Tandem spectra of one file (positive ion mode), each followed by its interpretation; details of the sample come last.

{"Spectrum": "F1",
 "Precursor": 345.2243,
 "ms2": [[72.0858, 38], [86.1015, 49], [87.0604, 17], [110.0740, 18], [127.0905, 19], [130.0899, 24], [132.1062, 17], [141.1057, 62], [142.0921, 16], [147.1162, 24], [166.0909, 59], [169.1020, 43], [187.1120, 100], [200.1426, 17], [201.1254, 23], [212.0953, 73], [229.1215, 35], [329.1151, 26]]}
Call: Best ion formula, uncertain: C14H29N6O4+. This spectrum alone may not be enough to confirm it. Much of the strong signal is not assigned to this ion. tR 3.0 min.

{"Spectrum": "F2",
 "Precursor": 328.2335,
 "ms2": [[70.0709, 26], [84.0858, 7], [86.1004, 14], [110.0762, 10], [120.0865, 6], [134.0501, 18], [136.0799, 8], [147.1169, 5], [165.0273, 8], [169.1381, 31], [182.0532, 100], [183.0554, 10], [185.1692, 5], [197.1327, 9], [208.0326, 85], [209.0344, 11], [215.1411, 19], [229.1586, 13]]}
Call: Best ion formula, uncertain: C14H34NO7+. This spectrum alone may not be enough to confirm it. Much of the strong signal is not assigned to this ion. tR 3.2 min.

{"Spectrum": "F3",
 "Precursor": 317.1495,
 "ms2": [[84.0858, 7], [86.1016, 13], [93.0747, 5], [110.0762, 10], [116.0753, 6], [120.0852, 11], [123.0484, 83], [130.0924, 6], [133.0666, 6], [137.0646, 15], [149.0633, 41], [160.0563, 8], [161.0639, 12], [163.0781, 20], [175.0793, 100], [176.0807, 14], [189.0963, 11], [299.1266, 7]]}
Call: Best ion formula, uncertain: C15H22N2NaO4+. Another ion of the same compound would help confirm this. Much of the strong signal is not assigned to this ion. tR 3.2 min.

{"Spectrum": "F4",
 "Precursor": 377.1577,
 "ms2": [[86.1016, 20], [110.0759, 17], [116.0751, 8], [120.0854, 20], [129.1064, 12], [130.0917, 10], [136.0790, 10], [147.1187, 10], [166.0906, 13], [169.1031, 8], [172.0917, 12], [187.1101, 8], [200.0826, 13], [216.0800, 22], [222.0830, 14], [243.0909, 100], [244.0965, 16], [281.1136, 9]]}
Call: Small ions: 169.1031 C13H13+, 147.1187 C11H15+. Formula: undetermined. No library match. tR 3.2 min.

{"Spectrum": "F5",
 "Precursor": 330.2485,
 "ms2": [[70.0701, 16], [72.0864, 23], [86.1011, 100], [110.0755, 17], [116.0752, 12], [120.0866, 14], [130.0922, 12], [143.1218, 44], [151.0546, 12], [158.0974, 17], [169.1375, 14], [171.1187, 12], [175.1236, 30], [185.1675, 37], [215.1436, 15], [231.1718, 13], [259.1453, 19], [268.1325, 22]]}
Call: Formula: undetermined. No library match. tR 3.2 min.

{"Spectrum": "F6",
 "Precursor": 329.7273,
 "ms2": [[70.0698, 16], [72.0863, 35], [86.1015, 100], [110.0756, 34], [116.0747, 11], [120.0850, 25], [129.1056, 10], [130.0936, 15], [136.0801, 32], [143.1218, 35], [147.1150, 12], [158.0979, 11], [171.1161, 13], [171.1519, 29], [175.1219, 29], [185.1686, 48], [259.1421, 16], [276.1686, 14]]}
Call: Formula: undetermined. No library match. tR 3.2 min.

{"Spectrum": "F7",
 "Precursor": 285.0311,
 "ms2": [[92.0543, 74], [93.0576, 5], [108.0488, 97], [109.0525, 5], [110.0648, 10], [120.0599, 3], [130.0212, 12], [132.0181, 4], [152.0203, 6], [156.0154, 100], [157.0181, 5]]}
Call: Candidate ion formulas, none certain: C7H14N2O6PS+ (85% of fragment height). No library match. tR 3.5 min.

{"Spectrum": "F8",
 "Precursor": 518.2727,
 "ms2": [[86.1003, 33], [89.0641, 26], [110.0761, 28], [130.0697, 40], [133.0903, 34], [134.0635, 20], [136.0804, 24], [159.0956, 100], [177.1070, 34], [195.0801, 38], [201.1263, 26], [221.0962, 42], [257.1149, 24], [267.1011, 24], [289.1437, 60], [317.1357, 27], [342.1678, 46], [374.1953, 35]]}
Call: Best ion formula, uncertain: C28H40NO8+. This spectrum alone may not be enough to confirm it. tR 3.5 min.

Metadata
Organism: Mus musculus
Acquired on: impact
Treatment: uninfected control
Health: healthy
Extract: 50% methanol
Method: LC-MS C18 positive ESI, maXis Impact
Infection phase: post
Latitude and longitude as deposited: 32.84 N, 117.26 W
Time: day 35 post-infection
Material: feces
MassIVE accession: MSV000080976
